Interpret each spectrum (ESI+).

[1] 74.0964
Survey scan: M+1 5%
strong (>30%): 74.096 [C4H12N+ precursor]
medium (5-30%): 46.065 [C2H8N+ (loss of C2H4)] 56.049 57.033
weak (<5%): 54.770 64.529 70.303
-> Ion formula C4H12N+; adduct and structure open. Eluted at 516 s. CE 35.

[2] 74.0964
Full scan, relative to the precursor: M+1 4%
strong (>30%): 74.096 [C4H12N+ precursor]
medium (5-30%): 46.065 [C2H8N+ (loss of C2H4)] 56.049
weak (<5%): 40.367 40.615 41.074 41.273 44.049 [C2H6N+ (loss of C2H6)] 50.695 54.950 57.033 58.440 59.025 62.087
-> Ion formula C4H12N+; adduct and structure open. Class: Organonitrogen compounds. Eluted at 521 s. CE 35.

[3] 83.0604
strong (>30%): 42.034 [C2H4N+ (loss of C2H3N)]
medium (5-30%): 83.060 [C4H7N2+ precursor]
-> Ion formula C4H7N2+; adduct and structure open. Eluted at 517 s. CE 35.

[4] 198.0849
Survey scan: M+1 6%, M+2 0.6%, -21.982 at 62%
strong (>30%): 138.052 [C5H9NNaO2+ (loss of CH4N2O)] 153.063 [C5H10N2NaO2+ (loss of CH3NO)] 181.058 [C6H10N2NaO3+ (loss of NH3)] 198.084 [C6H13N3NaO3+ precursor]
medium (5-30%): 44.049 [C2H6N+] 60.080 [C3H10N+] 70.065 [C4H8N+] 91.054 95.060 [C5H7N2+] 116.971 155.079 [C5H12N2NaO2+ (loss of HNCO)]
weak (<5%): 59.060 [C2H7N2+] 129.061 142.935 153.162 154.132
-> [M+Na]+ of C6H13N3O3, probably Citrulline, NC(=O)NCCCC(N)C(=O)O. Eluted at 519 s. CE 35.
Candidates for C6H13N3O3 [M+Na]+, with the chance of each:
85% Citrulline, NC(=O)NCCCC(N)C(=O)O
15% not listed

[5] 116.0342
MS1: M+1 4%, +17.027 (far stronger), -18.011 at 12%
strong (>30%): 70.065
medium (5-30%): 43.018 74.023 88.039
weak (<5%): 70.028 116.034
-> Ion formula C4H6NO3+; adduct and structure open. Some main peaks are unassigned, so the spectrum may be mixed. Eluted at 518 s. CE 35.

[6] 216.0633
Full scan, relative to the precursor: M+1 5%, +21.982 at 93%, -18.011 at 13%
strong (>30%): 44.049 [C2H6N+]
medium (5-30%): 62.060 [C2H8NO+]
-> [M+H]+ of C5H14NO6P, probably glycerol-3-phosphoethanolamine, NCCOP(=O)(O)OCC(O)CO. Eluted at 519 s. CE 35.
Candidates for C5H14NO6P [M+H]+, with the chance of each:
77% glycerol-3-phosphoethanolamine, NCCOP(=O)(O)OCC(O)CO
23% not listed

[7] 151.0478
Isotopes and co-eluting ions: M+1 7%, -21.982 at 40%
strong (>30%): 45.033 [C2H5O+]
medium (5-30%): 89.059
weak (<5%): 42.034 [C2H4N+]
-> Best ion formula, uncertain: C5H8N2NaO2+. Another ion of the same compound would help confirm this. Eluted at 513 s. CE 35.

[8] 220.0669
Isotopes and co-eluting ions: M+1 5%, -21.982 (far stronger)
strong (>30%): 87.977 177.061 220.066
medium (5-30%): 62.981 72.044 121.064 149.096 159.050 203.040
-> Mass differences fit HNCO to 177.061. No formula scored well. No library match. Eluted at 520 s. CE 35.

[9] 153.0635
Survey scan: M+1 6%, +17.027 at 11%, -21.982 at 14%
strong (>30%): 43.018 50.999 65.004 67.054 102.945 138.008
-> Ion formula C5H10N2NaO2+; adduct and structure open. Possibly formed in the source. Eluted at 522 s. CE 35.

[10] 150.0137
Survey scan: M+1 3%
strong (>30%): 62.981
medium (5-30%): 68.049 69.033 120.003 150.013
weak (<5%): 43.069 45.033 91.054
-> Mass differences fit CH2O to 120.003. No formula scored well. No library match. Eluted at 513 s. CE 35.

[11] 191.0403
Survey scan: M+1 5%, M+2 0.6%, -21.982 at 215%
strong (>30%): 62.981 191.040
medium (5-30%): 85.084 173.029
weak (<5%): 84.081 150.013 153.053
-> Mass differences fit H2O to 173.029. No formula scored well. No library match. Eluted at 511 s. CE 35.

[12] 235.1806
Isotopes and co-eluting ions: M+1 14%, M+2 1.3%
strong (>30%): 86.096 [C5H12N+]
weak (<5%): 58.065 [C3H8N+]
-> Likely formula C14H22N2O ([M+H]+, ion C14H23N2O+). Eluted at 516 s. CE 35.

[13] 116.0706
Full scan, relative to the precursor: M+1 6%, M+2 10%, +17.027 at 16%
strong (>30%): 70.065 [C4H8N+ pyrrolinium (proline/pyrrolidine immonium)]
medium (5-30%): 116.070 [C5H10NO2+ precursor]
weak (<5%): 43.018
-> [M+H]+ of C5H9NO2, probably Proline, O=C(O)C1CCCN1. Class: Carboxylic acids and derivatives. Eluted at 522 s. CE 35.
Candidates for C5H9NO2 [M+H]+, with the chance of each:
89% Proline, O=C(O)C1CCCN1
11% not listed

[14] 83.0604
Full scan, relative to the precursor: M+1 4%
strong (>30%): 42.034 [C2H4N+ (loss of C2H3N)]
medium (5-30%): 83.060 [C4H7N2+ precursor]
-> Ion formula C4H7N2+; adduct and structure open. Eluted at 522 s. CE 35.

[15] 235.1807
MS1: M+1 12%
strong (>30%): 86.096 [C5H12N+]
weak (<5%): 58.065
-> Likely formula C14H22N2O ([M+H]+, ion C14H23N2O+). Eluted at 521 s. CE 35.

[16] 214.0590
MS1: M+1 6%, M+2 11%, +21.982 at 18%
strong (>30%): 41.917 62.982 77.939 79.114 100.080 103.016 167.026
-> Ion formula C6H13KN3O3+; adduct and structure open. Another ion of the same compound would help confirm this. Some main peaks are unassigned, so the spectrum may be mixed. Eluted at 522 s. CE 35.

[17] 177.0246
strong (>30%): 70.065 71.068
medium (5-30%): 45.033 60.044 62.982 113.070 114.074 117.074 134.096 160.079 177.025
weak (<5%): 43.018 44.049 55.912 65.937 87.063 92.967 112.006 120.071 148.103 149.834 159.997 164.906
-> No formula scored well. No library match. The spectrum may be mixed. Eluted at 522 s. CE 35.

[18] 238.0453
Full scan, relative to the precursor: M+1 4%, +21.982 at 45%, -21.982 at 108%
strong (>30%): 195.002 [C3H9NaO6P+ (loss of C2H5N)]
medium (5-30%): 73.028 [C3H5O2+] 87.044 [C4H7O2+] 114.019 121.064 149.096 176.992 [C3H7NaO5P+ (loss of C2H7NO)] 220.132 238.045 [C5H14NNaO6P+ precursor]
-> [M+Na]+ of C5H14NO6P, probably glycerol-3-phosphoethanolamine, NCCOP(=O)(O)OCC(O)CO. Eluted at 520 s. CE 35.
Candidates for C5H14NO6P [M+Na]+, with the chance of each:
84% glycerol-3-phosphoethanolamine, NCCOP(=O)(O)OCC(O)CO
16% not listed

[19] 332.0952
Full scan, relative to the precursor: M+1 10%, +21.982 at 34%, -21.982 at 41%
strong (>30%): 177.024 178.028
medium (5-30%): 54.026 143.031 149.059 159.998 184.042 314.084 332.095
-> Mass differences fit H2O to 314.084. Ranked ion formulas (unconfirmed): C17H18NO4S+ 0.54. The first would be C17H17NO4S as [M+H]+. If C17H18NO4S+: fragments: 314.084 C17H16NO3S+, 184.042 C8H10NO2S+, 149.059 C9H9O2+. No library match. Eluted at 518 s. CE 35.

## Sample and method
Sample origin: Homo sapiens
MS platform: Thermo Orbitrap Fusion Lumos Tribrid
Study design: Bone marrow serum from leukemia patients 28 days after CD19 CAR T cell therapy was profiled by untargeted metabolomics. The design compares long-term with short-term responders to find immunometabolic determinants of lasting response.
This injection: treatment: CD19 CAR T cell therapy; method: HILIC positive; clinical group: leukemia, long-term responder to CD19 CAR T therapy; time: day 28 after CAR T infusion; material: bone marrow serum
Dataset: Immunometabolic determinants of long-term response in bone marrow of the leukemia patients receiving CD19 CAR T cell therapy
